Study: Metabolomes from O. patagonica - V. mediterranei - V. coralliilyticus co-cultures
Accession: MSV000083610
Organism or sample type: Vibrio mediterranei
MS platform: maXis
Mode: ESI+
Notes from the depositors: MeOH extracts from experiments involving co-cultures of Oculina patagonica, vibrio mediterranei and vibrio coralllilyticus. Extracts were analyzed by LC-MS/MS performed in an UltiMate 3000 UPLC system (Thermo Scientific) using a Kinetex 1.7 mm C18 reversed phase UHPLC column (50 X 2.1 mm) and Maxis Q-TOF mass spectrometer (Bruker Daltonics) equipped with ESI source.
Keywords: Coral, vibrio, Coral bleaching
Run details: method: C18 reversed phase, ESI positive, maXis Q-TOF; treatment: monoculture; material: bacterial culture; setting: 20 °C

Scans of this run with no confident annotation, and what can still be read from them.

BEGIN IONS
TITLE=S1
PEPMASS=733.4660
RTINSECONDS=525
561.452 100 C35H61O5+
251.203 70
562.442 49
155.106 37 C9H15O2+
311.264 34
325.237 22 C19H33O4+
237.220 21 C16H29O+
141.129 20 C9H17O+
563.460 18 C35H64O3P+
205.200 16
END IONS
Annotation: Tentative composition C38H70O11P+. Confidence 0.58.

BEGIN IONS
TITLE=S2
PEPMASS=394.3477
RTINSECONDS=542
394.345 100 precursor
322.253 30 C23H32N+ (loss of C5H12)
323.259 11
134.097 7 C9H12N+
324.266 5
267.086 5
135.124 4
250.162 3
355.948 3
322.293 3
END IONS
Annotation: Tentatively DODPA, CC(C)(C)CC(C)(C)c1ccc(Nc2ccc(C(C)(C)CC(C)(C)C)cc2)cc1 (C28H43N, [M+H]+). Class: Benzene and substituted derivatives. A better scan would help confirm this. Confidence 0.66.
Ranked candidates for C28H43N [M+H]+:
DODPA, CC(C)(C)CC(C)(C)c1ccc(Nc2ccc(C(C)(C)CC(C)(C)C)cc2)cc1 (0.66)
CCCCCC(C)(C)c1ccc(Nc2ccc(C(C)(C)CCCCC)cc2)cc1 (0.11)
CCC(C)(C)C(C)(C)c1ccc(Nc2ccc(C(C)(C)C(C)(C)CC)cc2)cc1 (0.04)
other (0.19)

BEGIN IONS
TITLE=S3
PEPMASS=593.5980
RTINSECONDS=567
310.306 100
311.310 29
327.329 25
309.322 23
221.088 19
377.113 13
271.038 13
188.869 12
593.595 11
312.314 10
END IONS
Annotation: C38H77N2O2+; most likely C38H76N2O2 as [M+H]+. No structure assigned. Much of the strong signal is not assigned to this ion.

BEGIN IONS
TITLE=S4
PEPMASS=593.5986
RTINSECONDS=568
310.312 100 C20H40NO+
309.331 26
327.339 25 C20H43N2O+
311.321 22
338.343 12 C22H44NO+
528.056 7
255.014 6
591.421 6
328.302 6
473.202 5
END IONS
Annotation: [M+H]+ of C38H76N2O2; a weak lead is CCCCCCCCCCCCCCCCCC(=O)NCCNC(=O)CCCCCCCCCCCCCCCCC or something close to it. Class: Fatty Acyls. Confidence 0.68.
Ranked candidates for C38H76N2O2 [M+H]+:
CCCCCCCCCCCCCCCCCC(=O)NCCNC(=O)CCCCCCCCCCCCCCCCC (0.68)
CC(C)CCCCCCCCCCCCCCC(=O)NCCNC(=O)CCCCCCCCCCCCCCC(C)C (0.03)
other (0.29)

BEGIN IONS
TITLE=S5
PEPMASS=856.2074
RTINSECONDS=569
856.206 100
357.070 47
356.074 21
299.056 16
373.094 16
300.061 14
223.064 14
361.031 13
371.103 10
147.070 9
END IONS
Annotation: Tentative composition C42H40NaO18+. The selected precursor is its M+1 isotope peak. Confidence 0.59.

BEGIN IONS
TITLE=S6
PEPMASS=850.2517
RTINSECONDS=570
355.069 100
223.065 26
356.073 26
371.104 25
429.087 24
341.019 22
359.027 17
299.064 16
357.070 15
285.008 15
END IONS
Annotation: Reads as siloxane background ion. Confidence 0.95.

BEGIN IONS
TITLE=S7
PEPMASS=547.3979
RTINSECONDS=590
305.137 100 C17H21O5+
193.012 38 C9H5O5+
306.139 23
414.964 9
193.985 7
332.892 6
165.015 6
159.983 5
135.077 5
212.026 5
END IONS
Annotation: C33H55O6+; most likely C33H54O6 as [M+H]+. No structure assigned. A better scan would help confirm this. Confidence 0.87.
Ranked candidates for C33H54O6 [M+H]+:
Tris(2-ethylhexyl)trimellitate, CCCCC(CC)COC(=O)c1ccc(C(=O)OCC(CC)CCCC)c(C(=O)OCC(CC)CCCC)c1 (0.34)
trioctyl benzene-1,2,4-tricarboxylate, CCCCCCCCOC(=O)c1ccc(C(=O)OCCCCCCCC)c(C(=O)OCCCCCCCC)c1 (0.21)
CCCCCC(C)COC(=O)c1ccc(C(=O)OCCC(C)CCCC)c(C(=O)OCCCCC(C)CC)c1 (0.03)
other (0.42)

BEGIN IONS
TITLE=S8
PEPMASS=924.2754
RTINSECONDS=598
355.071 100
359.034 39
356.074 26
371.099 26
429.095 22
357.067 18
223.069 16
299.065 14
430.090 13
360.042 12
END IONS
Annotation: Reads as siloxane background ion. Confidence 0.95.
